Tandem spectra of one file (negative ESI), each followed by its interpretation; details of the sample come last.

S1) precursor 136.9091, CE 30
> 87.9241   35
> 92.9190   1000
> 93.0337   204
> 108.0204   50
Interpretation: Neutral losses: CO2 to 92.9190. RT 157 s.

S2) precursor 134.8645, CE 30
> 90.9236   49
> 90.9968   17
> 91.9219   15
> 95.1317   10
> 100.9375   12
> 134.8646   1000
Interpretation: Reads as inorganic or metal-containing ion. (p = 0.65). RT 371 s.

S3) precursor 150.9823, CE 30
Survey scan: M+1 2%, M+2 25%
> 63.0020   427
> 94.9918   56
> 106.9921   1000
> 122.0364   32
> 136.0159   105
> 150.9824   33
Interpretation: Best ion formula, uncertain: C2H3N2O4S-. (p = 0.64). RT 277 s.

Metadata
Source: Homo sapiens
Instrument: Thermo Q Exactive Orbitrap
Preparation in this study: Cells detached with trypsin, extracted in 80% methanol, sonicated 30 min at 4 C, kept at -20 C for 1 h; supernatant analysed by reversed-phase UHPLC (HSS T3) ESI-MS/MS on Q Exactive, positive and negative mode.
Time: 24 h
Material: cultured cells
Method: negative mode, reversed phase
Strain: T24 bladder cancer cell line
This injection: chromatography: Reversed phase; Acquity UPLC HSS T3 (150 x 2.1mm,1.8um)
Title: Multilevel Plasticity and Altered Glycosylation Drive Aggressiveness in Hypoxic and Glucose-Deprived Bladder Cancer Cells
